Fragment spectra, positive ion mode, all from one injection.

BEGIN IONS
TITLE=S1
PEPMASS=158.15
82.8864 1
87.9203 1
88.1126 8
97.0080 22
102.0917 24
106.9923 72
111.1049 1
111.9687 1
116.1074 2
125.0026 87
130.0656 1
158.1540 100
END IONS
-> Not annotated. Retention time: 2.7 min.

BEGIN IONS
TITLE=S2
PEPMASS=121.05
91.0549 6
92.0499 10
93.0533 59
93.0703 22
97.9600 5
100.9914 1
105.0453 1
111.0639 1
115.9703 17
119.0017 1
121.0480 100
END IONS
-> Unassigned. Retention time: 2.8 min.

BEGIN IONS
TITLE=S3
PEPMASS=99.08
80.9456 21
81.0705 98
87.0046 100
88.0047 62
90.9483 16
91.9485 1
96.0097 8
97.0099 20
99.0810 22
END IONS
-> Small ions: 81.0705 C6H9+. Retention time: 2.8 min.

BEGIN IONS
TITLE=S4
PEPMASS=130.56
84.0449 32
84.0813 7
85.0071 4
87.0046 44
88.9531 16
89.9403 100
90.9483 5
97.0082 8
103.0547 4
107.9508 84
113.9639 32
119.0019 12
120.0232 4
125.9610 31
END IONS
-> Unknown. Retention time: 2.8 min.

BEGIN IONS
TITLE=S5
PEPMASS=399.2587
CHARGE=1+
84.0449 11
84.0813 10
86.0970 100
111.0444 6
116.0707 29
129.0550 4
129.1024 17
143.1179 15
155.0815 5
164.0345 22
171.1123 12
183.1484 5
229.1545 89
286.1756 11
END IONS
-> Small ions: 116.0707 C5H10NO2+, 86.0970 C5H12N+, 84.0813 C5H10N+, 84.0449 C4H6NO+. Retention time: 2.8 min.

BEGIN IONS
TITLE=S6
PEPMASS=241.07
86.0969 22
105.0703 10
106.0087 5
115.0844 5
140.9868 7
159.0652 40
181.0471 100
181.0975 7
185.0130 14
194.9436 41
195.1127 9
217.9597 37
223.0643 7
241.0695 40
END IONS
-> Small ions: 105.0703 C8H9+. Retention time: 2.8 min.

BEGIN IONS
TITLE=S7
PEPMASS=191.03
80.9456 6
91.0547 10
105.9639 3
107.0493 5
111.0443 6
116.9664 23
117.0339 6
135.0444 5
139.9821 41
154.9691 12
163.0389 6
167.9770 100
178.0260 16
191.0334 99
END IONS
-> Reads as inorganic or metal-containing ion. (p = 0.80). Retention time: 2.9 min.

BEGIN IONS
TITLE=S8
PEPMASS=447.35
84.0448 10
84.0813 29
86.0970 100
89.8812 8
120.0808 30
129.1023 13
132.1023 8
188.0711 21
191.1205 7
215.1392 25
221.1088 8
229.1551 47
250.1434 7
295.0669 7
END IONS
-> Small ions: 120.0808 C8H10N+, 86.0970 C5H12N+, 84.0813 C5H10N+, 84.0448 C4H6NO+. Retention time: 2.9 min.

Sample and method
Species: Streptomyces albus
Mass spectrometer: Q Exactive
Preparation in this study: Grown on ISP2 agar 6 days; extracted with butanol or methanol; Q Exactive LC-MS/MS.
This injection: extract: methanol; strain: J1074; medium: ISP2 agar; time: 6 days
Title: Streptomyces albus J1074
Accession: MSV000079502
